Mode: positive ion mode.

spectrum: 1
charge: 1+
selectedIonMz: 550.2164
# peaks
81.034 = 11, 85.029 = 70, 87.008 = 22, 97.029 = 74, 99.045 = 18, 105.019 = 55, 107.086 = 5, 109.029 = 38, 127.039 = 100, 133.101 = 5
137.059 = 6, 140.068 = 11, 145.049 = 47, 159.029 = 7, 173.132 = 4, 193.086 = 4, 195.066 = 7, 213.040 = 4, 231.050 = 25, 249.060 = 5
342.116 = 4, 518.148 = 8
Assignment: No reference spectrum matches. No formula scored well. Small ions: 159.029 C6H7O5+, 145.049 C6H9O4+, 127.039 C6H7O3+, 109.029 C6H5O2+, 105.019 C3H5O4+, 99.045 C5H7O2+, 97.029 C5H5O2+, 87.008 C3H3O3+, 85.029 C4H5O2+, 81.034 C5H5O+. It comes off at 196 s.

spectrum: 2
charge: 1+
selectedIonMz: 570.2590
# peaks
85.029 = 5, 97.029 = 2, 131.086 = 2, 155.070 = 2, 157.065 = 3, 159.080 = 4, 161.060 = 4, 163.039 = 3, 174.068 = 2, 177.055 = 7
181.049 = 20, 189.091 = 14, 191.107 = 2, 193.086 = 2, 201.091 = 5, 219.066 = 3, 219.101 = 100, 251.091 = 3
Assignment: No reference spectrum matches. Tentative formulas, best first: C33H36N3O6+, score 0.29. Small ions: 85.029 C4H5O2+. It comes off at 202 s.

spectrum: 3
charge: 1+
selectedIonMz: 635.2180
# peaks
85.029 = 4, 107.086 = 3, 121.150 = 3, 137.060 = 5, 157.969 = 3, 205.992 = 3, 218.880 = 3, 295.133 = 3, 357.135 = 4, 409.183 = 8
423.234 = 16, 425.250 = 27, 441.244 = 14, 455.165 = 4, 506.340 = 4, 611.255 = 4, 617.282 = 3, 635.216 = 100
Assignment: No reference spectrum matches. No formula scored well. Small ions: 137.060 C8H9O2+, 85.029 C4H5O2+. It comes off at 203 s.

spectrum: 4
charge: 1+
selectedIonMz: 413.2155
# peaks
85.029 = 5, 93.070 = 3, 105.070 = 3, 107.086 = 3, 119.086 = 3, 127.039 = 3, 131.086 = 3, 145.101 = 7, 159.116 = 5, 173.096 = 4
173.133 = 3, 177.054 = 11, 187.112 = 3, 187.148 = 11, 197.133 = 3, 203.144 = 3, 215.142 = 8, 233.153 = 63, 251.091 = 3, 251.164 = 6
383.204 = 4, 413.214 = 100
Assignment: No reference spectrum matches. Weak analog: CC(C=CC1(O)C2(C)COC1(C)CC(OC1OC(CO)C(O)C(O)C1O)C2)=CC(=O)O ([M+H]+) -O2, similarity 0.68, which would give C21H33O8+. Tentative formulas, best first: C21H33O8+, score 0.72. The first would be C21H32O8 as [M+H]+. Under C21H33O8+: fragment formulas: 251.164 C15H23O3+, 251.091 C13H15O5+, 233.153 C15H21O2+, 215.142 C15H19O+, 197.133 C15H17+, 187.148 C14H19+, 187.112 C13H15O+, 177.054 C10H9O3+, 173.133 C13H17+, 173.096 C12H13O+, 159.116 C12H15+, 145.101 C11H13+, 131.086 C10H11+, 127.039 C6H7O3+, 119.086 C9H11+, 105.070 C8H9+, 93.070 C7H9+, 85.029 C4H5O2+. Mass differences fit C6H10O5 to 251.164, C6H12O6 to 233.153. It comes off at 207 s.

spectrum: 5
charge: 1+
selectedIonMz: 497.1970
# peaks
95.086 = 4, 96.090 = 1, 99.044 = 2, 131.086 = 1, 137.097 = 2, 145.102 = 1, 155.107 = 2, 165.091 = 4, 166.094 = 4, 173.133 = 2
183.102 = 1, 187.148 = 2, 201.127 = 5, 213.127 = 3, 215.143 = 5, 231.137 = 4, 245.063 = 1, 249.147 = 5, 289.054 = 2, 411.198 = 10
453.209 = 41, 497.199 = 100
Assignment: Tentative composition C22H34NaO11+. A better scan would help confirm this. It comes off at 209 s.
Assigned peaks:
  497.199 precursor
  453.209 C21H34NaO9+ (loss of CO2)
  411.198 C19H32NaO8+ (loss of C3H2O3)
  289.054 C9H14NaO9+
  249.147 C13H22NaO3+
  231.137 C15H19O2+
  215.143 C15H19O+
  213.127 C15H17O+
  201.127 C14H17O+
  187.148 C14H19+
  165.091 C10H13O2+
  155.107 C9H15O2+
  137.097 C9H13O+
  99.044 C5H7O2+
  95.086 C7H11+

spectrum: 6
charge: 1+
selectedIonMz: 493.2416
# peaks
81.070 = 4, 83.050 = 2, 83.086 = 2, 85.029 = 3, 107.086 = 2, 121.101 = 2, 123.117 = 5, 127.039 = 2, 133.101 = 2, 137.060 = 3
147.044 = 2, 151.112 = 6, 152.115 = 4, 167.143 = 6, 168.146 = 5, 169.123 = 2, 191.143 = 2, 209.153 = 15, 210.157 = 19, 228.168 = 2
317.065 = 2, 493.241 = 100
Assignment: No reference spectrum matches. No formula scored well. Small ions: 169.123 C10H17O2+, 167.143 C11H19O+, 151.112 C10H15O+, 133.101 C10H13+, 127.039 C6H7O3+, 123.117 C9H15+, 121.101 C9H13+, 107.086 C8H11+, 85.029 C4H5O2+, 83.086 C6H11+, 83.050 C5H7O+, 81.070 C6H9+. It comes off at 213 s.

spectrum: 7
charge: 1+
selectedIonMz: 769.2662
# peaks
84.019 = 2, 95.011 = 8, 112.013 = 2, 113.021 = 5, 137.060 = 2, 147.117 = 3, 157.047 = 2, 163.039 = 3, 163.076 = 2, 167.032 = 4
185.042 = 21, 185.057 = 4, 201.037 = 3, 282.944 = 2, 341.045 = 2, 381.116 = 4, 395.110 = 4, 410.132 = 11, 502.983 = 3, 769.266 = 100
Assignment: Likely formula C37H46O16 ([M+Na]+, ion C37H46NaO16+). A better scan would help confirm this. It comes off at 224 s.
Assigned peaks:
  769.266 precursor
  410.132 C30H18O2+•
  395.110 C20H20NaO7+
  381.116 C16H22NaO9+
  201.037 C6H10NaO6+
  185.057 C10H10NaO2+
  185.042 C6H10NaO5+
  167.032 C6H8NaO4+
  163.076 C10H11O2+
  163.039 C9H7O3+
  157.047 C5H10NaO4+
  147.117 C11H15+
  137.060 C8H9O2+
  113.021 C3H6NaO3+
  95.011 C3H4NaO2+

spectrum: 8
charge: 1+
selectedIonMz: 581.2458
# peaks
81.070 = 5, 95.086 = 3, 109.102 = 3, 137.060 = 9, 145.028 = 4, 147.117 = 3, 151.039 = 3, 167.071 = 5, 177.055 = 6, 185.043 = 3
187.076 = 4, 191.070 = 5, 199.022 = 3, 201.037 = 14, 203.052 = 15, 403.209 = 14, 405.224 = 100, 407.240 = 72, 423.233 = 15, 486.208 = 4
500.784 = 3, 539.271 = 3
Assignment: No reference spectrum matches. No formula scored well. Small ions: 167.071 C9H11O3+, 137.060 C8H9O2+, 81.070 C6H9+. It comes off at 230 s.

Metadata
Source: Stachytarpheta cayennensis
Mass spectrometer: Q Exactive
Extract: methanol-water (4:1)
Material: plant
Method: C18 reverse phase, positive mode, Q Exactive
Latitude and longitude as deposited: 21.62 N, 158.01 W
Study: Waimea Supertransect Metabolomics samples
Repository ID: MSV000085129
